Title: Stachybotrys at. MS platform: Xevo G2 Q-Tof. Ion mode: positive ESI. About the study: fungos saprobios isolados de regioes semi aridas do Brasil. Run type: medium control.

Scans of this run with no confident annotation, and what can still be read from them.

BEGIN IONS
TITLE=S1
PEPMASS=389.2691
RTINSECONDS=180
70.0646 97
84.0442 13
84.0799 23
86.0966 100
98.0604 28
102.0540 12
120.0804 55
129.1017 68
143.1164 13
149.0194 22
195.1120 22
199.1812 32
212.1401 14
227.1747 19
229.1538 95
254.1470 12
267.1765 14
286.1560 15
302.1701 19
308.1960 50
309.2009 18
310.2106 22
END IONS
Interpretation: Tentative formulas, best first: C19H37N2O6+ (score 0.22, explains 88%). Small ions: 120.0804 C8H10N+, 102.0540 C4H8NO2+, 98.0604 C5H8NO+, 86.0966 C5H12N+, 84.0799 C5H10N+, 84.0442 C4H6NO+, 70.0646 C4H8N+.

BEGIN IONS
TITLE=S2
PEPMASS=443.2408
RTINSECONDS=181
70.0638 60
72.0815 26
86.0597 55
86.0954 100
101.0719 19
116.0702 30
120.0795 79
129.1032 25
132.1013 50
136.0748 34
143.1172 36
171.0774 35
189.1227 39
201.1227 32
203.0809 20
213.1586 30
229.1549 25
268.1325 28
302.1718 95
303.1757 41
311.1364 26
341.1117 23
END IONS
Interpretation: Tentative formulas, best first: C25H35N2O3S+ (score 0.21, explains 88%). Small ions: 116.0702 C5H10NO2+, 86.0954 C5H12N+, 86.0597 C4H8NO+, 72.0815 C4H10N+, 70.0638 C4H8N+.

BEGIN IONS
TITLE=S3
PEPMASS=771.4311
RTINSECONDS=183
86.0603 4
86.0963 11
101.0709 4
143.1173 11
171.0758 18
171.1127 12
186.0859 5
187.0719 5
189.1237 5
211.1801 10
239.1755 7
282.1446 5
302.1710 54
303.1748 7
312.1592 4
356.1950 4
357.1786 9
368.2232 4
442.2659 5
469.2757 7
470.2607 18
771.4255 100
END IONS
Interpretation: Small ions: 101.0709 C4H9N2O+, 86.0963 C5H12N+, 86.0603 C4H8NO+.

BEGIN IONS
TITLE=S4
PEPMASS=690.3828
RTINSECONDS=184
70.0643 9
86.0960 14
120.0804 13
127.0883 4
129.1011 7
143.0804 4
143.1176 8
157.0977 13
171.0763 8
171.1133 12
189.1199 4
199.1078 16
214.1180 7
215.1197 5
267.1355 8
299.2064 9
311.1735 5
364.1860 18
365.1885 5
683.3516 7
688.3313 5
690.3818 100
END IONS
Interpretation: Small ions: 143.0804 C6H11N2O2+, 120.0804 C8H10N+, 86.0960 C5H12N+, 70.0643 C4H8N+.

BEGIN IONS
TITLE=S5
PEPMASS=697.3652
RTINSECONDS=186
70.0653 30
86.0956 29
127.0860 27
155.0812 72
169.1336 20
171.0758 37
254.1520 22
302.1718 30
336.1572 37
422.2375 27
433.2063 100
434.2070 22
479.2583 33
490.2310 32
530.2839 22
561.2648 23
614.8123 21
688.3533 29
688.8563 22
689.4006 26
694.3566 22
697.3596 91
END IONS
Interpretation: Small ions: 169.1336 C9H17N2O+, 86.0956 C5H12N+, 70.0653 C4H8N+.

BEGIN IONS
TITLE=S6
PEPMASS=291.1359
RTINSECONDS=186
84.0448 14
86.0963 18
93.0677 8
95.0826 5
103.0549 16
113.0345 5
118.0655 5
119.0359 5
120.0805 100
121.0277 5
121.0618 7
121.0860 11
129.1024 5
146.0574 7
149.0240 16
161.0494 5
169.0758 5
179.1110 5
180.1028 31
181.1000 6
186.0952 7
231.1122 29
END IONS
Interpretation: Likely formula C15H18N2O4 ([M+H]+, ion C15H19N2O4+). Likely class: Carboxylic acids and derivatives.
Fragment ions: 84.0448 C4H6NO+; 86.0963 C5H12N+; 103.0549 C8H7+; 113.0345 C4H5N2O2+; 118.0655 C8H8N+; 120.0805 C8H10N+; 121.0277 C7H5O2+; 129.1024 C6H13N2O+; 169.0758 C11H9N2+; 181.1000 C14H13+; 231.1122 C13H15N2O2+ (loss of C2H4O2)

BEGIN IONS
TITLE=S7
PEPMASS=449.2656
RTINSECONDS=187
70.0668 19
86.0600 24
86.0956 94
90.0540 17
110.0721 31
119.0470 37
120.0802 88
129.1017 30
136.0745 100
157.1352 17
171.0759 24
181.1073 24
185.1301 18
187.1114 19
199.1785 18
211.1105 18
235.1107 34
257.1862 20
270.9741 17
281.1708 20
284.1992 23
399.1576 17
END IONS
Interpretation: Small ions: 120.0802 C8H10N+, 90.0540 C3H8NO2+, 86.0956 C5H12N+, 86.0600 C4H8NO+.

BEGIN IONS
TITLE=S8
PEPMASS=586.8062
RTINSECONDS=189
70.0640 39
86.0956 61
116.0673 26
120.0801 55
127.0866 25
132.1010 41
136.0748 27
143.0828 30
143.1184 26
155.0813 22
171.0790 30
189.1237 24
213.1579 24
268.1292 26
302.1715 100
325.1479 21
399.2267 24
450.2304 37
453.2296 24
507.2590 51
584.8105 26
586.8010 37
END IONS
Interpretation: Small ions: 143.1184 C7H15N2O+, 127.0866 C6H11N2O+, 120.0801 C8H10N+, 86.0956 C5H12N+, 70.0640 C4H8N+.

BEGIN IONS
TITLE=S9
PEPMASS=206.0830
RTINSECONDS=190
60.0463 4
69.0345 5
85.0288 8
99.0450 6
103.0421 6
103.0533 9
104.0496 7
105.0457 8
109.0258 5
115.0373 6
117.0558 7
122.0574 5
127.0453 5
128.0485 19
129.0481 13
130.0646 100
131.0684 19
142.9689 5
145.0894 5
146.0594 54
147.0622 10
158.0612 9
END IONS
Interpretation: Likely formula C11H11NO3 ([M+H]+, ion C11H12NO3+).
Fragment ions: 85.0288 C4H5O2+; 103.0533 C8H7+; 104.0496 C7H6N+; 128.0485 C9H6N+ (loss of C2H6O3); 130.0646 C9H8N+ (loss of C2H4O3); 146.0594 C9H8NO+ (loss of C2H4O2)
Candidates for C11H11NO3 [M+H]+, with the chance of each: COOC(=O)Cc1c[nH]c2ccccc12 (in silico) (14%); Indolelactic acid, O=C(O)C(O)Cc1c[nH]c2ccccc12 (10%); other (76%)

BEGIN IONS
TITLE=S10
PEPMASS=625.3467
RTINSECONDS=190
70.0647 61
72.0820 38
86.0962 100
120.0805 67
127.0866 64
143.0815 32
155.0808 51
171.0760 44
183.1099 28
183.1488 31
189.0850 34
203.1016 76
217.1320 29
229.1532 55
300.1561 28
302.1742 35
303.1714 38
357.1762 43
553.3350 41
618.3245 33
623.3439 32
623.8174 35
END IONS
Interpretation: Small ions: 127.0866 C6H11N2O+, 120.0805 C8H10N+, 86.0962 C5H12N+, 70.0647 C4H8N+.

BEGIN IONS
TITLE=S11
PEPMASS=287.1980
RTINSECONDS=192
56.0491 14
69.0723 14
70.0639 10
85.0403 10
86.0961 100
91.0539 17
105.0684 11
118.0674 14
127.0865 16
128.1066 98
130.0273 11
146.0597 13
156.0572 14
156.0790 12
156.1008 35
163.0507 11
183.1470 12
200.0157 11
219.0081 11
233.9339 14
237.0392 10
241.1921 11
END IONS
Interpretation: Tentative formulas, best first: C14H27N2O4+ (score 0.66, explains 60%). Top candidate: [M+H]+ of C14H26N2O4. If C14H27N2O4+: fragments: 156.1008 C8H14NO2+, 146.0597 C9H8NO+, 128.1066 C7H14NO+, 127.0865 C6H11N2O+, 105.0684 C8H9+, 91.0539 C7H7+, 86.0961 C5H12N+, 85.0403 C3H5N2O+, 70.0639 C4H8N+, 56.0491 C3H6N+.

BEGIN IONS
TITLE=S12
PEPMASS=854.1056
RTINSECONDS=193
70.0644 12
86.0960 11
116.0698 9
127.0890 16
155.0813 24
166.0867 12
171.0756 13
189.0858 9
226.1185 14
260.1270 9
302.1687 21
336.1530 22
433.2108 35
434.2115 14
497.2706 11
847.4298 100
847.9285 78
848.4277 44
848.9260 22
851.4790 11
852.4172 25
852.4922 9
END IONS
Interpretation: Small ions: 166.0867 C9H12NO2+, 116.0698 C5H10NO2+, 86.0960 C5H12N+, 70.0644 C4H8N+.

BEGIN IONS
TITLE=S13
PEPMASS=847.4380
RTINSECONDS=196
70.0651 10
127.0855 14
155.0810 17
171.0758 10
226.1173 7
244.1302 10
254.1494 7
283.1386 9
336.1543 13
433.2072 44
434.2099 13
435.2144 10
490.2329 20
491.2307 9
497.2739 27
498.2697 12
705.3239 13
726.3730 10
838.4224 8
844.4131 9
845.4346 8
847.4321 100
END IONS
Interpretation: Small ions: 70.0651 C4H8N+.

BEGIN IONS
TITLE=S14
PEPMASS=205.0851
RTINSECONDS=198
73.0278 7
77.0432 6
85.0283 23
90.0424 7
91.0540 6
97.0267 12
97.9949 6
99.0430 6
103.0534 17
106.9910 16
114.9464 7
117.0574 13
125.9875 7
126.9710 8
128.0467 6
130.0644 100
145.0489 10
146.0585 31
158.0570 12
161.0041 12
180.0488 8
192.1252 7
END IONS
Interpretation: Ion formula probably C10H14NaO3+. Another ion of the same compound would help confirm this. Much of the strong signal is not assigned to this ion.

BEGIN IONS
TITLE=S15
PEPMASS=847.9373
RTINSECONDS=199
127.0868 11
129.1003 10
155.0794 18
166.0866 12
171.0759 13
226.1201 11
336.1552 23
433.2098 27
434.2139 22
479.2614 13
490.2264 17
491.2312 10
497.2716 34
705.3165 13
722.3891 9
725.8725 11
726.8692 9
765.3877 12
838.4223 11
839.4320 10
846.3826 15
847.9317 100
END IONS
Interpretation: Small ions: 166.0866 C9H12NO2+, 127.0868 C6H11N2O+.

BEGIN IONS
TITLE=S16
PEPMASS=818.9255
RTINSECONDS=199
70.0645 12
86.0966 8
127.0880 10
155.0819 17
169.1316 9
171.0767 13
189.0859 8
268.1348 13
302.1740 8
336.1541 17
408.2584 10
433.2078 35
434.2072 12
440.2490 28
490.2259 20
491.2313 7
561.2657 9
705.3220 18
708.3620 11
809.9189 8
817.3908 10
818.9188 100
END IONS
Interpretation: Small ions: 86.0966 C5H12N+, 70.0645 C4H8N+.

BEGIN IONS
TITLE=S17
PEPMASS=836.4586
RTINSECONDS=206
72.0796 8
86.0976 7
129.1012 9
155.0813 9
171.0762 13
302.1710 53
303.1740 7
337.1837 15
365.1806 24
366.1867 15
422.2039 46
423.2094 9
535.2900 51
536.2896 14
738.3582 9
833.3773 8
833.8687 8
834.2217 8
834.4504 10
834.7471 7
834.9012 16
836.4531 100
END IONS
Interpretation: Small ions: 72.0796 C4H10N+.

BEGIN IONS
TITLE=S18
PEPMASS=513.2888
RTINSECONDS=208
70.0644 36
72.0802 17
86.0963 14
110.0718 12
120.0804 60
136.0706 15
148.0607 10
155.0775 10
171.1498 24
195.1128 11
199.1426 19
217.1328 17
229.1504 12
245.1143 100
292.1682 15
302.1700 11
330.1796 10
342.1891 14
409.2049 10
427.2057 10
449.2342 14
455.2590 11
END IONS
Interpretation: Small ions: 120.0804 C8H10N+, 86.0963 C5H12N+, 72.0802 C4H10N+, 70.0644 C4H8N+.

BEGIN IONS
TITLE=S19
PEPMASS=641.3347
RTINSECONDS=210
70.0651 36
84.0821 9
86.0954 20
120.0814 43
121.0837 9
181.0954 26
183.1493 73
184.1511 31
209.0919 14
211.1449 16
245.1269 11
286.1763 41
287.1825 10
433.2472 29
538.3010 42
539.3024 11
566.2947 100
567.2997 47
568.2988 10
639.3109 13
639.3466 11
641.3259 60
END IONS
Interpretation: Precursor loses C2H5NO2 to 566.2947. Small ions: 120.0814 C8H10N+, 86.0954 C5H12N+, 70.0651 C4H8N+.

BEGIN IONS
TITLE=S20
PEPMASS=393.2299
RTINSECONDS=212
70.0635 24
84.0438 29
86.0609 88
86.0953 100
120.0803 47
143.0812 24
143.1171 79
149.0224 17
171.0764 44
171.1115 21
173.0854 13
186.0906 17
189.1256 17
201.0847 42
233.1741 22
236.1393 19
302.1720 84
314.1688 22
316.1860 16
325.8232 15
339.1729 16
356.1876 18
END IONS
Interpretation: Small ions: 120.0803 C8H10N+, 86.0953 C5H12N+, 84.0438 C4H6NO+.

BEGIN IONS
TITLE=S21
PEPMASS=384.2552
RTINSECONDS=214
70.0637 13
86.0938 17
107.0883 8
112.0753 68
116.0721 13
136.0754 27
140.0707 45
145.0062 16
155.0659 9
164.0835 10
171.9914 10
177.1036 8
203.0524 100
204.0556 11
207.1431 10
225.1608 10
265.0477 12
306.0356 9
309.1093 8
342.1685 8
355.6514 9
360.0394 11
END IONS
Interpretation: Small ions: 140.0707 C7H10NO2+, 70.0637 C4H8N+.

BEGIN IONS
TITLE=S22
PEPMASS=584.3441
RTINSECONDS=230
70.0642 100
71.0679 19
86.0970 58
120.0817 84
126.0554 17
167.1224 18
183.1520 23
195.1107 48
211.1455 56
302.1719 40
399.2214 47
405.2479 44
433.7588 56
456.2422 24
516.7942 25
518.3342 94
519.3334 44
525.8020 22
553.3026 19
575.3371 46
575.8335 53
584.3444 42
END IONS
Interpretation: Small ions: 126.0554 C6H8NO2+, 86.0970 C5H12N+, 70.0642 C4H8N+.
